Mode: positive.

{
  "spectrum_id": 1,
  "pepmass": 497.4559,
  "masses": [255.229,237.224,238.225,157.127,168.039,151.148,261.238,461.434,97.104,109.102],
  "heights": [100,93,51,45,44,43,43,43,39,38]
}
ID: Best ion formula, uncertain: C31H61O4+. Some main peaks are unassigned, so the spectrum may be mixed. RT = 7.5 min

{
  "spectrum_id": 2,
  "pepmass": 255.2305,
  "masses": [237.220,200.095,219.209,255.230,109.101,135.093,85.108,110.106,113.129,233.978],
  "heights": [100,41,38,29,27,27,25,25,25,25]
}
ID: The ion is C16H31O2+. This scan alone may not settle the call. Some main peaks are unassigned, so the spectrum may be mixed. RT = 6.0 min

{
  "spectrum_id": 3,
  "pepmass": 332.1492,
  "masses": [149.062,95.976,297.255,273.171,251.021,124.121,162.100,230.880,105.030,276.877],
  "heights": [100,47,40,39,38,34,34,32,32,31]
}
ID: Best ion formula, uncertain: C18H22NO5+. Some main peaks are unassigned, so the spectrum may be mixed. RT = 5.6 min

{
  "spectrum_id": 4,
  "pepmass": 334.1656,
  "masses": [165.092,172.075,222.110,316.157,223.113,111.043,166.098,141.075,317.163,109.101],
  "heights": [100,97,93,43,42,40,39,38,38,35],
  "assignment": ["C10H13O2+","C11H10NO+","C12H16NO3+","","","C6H7O2+","","","","C8H13+"]
}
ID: Best ion formula, uncertain: C18H24NO5+. Confidence 0.75. RT = 5.1 min

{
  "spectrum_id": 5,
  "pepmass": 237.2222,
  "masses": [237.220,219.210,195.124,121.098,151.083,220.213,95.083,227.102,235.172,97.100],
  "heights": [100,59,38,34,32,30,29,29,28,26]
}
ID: Best ion formula, uncertain: C16H29O+. Some main peaks are unassigned, so the spectrum may be mixed. RT = 6.2 min

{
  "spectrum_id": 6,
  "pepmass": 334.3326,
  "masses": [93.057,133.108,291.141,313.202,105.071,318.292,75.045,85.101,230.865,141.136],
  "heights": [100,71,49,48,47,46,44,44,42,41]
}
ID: Best ion formula, uncertain: C19H44NO3+. Another ion of the same compound would help confirm this. Some main peaks are unassigned, so the spectrum may be mixed. RT = 7.9 min

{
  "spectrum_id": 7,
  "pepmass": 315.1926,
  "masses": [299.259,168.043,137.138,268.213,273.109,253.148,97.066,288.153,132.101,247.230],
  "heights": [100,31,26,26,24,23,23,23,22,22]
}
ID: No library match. No formula scored well. Fragments with one fitting formula: 97.066 C6H9O+. RT = 6.7 min

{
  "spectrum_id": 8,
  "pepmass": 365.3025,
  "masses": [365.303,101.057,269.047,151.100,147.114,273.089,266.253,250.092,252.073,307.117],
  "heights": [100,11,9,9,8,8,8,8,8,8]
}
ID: The ion is C21H42NaO3+. Another ion of the same compound would help confirm this. RT = 8.0 min

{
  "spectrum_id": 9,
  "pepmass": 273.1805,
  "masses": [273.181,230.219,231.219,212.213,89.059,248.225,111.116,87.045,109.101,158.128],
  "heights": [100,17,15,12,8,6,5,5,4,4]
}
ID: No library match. No formula scored well. Fragments with one fitting formula: 111.116 C8H15+, 109.101 C8H13+, 89.059 C4H9O2+, 87.045 C4H7O2+. RT = 7.2 min

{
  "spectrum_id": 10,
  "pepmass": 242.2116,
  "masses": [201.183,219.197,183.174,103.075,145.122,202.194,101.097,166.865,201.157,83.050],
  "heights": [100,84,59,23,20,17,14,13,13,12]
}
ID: Best ion formula, uncertain: C14H28NO2+. Some main peaks are unassigned, so the spectrum may be mixed. RT = 6.6 min

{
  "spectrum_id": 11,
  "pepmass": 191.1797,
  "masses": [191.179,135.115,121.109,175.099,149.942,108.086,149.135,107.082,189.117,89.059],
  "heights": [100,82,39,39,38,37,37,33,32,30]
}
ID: The ion is C14H23+. Another ion of the same compound would help confirm this. Some main peaks are unassigned, so the spectrum may be mixed. RT = 6.8 min

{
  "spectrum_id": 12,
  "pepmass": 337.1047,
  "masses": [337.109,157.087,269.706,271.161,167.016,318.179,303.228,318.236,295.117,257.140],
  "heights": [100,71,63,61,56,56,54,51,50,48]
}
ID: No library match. No formula scored well. Losses from the precursor: HPO3 to 257.140. RT = 6.7 min

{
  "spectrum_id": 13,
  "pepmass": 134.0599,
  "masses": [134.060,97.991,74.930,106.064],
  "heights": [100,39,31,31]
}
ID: Best ion formula, uncertain: C8H8NO+. RT = 5.0 min

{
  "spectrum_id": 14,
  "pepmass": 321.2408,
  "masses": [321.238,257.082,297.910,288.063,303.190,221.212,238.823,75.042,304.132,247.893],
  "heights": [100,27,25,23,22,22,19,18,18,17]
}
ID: The ion is C18H34NaO3+. Another ion of the same compound would help confirm this. RT = 7.4 min

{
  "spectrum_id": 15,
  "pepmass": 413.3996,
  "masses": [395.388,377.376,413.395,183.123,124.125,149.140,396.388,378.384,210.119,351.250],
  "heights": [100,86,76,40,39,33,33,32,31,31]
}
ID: Best ion formula, uncertain: C26H53O3+. Some main peaks are unassigned, so the spectrum may be mixed. RT = 7.8 min

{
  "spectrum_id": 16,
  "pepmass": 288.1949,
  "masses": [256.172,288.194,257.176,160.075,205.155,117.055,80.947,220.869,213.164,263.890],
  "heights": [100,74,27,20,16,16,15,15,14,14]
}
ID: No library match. No formula scored well. Losses from the precursor: C2H5NO2 to 213.164. RT = 7.8 min

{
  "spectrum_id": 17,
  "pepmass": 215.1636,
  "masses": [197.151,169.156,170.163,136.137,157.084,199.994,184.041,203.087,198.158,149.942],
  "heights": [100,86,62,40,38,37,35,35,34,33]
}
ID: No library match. No formula scored well. Losses from the precursor: H2O to 197.151. RT = 5.1 min

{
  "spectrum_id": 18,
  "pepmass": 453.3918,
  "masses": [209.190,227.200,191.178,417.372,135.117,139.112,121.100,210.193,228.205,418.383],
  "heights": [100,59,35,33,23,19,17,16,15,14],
  "assignment": ["C14H25O+","C14H27O2+","C14H23+","C28H49O2+ (2 H2O lost)","C10H15+","C9H15O+","C9H13+","","",""]
}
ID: Best ion formula, uncertain: C28H53O4+. Confidence 0.86. RT = 6.7 min

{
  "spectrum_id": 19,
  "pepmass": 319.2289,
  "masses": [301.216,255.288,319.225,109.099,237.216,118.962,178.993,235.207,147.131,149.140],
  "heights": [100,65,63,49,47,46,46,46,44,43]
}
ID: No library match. No formula scored well. Losses from the precursor: H2O to 301.216. Fragments with one fitting formula: 149.140 C5H17N4O+. RT = 5.5 min

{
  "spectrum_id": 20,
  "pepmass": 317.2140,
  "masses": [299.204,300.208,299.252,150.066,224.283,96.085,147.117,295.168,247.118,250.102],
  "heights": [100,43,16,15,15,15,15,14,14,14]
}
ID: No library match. No formula scored well. Losses from the precursor: H2O to 299.204. Fragments with one fitting formula: 147.117 C11H15+. RT = 5.2 min

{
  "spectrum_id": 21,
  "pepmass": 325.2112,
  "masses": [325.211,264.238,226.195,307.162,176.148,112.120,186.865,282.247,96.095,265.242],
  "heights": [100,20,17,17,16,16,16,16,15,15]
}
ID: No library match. No formula scored well. RT = 7.6 min

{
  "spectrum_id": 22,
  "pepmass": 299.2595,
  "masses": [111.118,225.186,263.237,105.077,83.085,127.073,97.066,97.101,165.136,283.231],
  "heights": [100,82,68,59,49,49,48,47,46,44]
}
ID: Best ion formula, uncertain: C18H35O3+. Some main peaks are unassigned, so the spectrum may be mixed. RT = 6.2 min

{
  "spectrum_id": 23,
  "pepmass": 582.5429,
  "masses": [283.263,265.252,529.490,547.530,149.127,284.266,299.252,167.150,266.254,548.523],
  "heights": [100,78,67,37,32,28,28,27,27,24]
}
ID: Best ion formula, uncertain: C36H72NO4+. RT = 8.0 min

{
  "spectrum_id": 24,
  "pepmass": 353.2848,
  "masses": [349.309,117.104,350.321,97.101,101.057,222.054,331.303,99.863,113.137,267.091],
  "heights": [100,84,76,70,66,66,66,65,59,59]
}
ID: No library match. No formula scored well. Fragments with one fitting formula: 97.101 C7H13+. RT = 8.1 min

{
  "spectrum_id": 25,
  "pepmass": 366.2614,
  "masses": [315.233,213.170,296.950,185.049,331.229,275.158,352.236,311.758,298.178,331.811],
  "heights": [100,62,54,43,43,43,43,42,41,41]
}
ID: Best ion formula, uncertain: C21H36NO4+. This scan alone may not settle the call. Some main peaks are unassigned, so the spectrum may be mixed. RT = 7.0 min

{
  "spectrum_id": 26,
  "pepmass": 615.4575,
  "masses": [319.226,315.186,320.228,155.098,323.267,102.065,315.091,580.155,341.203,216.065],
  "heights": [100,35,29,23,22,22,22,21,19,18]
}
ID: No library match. No formula scored well. Fragments with one fitting formula: 102.065 C3H8N3O+. RT = 6.7 min

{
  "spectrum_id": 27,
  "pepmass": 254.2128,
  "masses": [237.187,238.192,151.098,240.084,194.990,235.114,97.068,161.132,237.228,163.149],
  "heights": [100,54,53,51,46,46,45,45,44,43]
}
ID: Best ion formula, uncertain: C15H28NO2+. Some main peaks are unassigned, so the spectrum may be mixed. RT = 5.3 min

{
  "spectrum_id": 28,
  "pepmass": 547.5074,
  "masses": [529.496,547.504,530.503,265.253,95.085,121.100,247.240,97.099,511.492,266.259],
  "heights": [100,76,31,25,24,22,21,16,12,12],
  "assignment": ["C36H65O2+ (H2O lost)","precursor","","C18H33O+","C7H11+","C9H13+","C18H31+","","",""]
}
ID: Best ion formula, uncertain: C36H67O3+. Confidence 0.57. RT = 8.0 min

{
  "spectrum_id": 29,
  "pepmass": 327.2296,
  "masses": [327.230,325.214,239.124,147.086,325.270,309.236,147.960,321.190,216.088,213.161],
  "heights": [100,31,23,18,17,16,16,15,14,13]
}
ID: The ion is C20H32NaO2+. Another ion of the same compound would help confirm this. RT = 7.5 min

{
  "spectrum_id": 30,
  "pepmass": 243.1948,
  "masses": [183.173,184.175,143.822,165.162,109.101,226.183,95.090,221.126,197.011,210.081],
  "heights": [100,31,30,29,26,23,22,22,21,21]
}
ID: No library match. No formula scored well. Losses from the precursor: C2H4O2 to 183.173. Fragments with one fitting formula: 109.101 C8H13+. RT = 6.1 min

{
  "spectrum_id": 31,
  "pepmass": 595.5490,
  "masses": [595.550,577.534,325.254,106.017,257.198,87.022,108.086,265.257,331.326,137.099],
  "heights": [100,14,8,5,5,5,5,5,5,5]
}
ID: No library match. No formula scored well. Losses from the precursor: H2O to 577.534. RT = 8.1 min

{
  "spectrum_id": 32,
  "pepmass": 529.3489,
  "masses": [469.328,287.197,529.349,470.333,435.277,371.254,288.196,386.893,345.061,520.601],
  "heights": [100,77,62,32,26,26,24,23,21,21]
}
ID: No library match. No formula scored well. Losses from the precursor: C2H4O2 to 469.328. RT = 7.5 min

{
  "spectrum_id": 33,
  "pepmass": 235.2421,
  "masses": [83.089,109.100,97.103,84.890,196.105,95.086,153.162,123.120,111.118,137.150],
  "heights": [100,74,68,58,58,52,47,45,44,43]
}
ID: Best ion formula, uncertain: C17H31+. RT = 8.2 min

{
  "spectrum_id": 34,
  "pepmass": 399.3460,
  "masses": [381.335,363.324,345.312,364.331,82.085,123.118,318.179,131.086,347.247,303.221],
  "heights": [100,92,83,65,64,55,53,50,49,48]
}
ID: Best ion formula, uncertain: C24H47O4+. Some main peaks are unassigned, so the spectrum may be mixed. RT = 7.0 min

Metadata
Study organism: Homo sapiens
Mass spectrometer: maXis
Sample: material: personal beauty product; method: UPLC-Q-TOF maXis positive mode
Title: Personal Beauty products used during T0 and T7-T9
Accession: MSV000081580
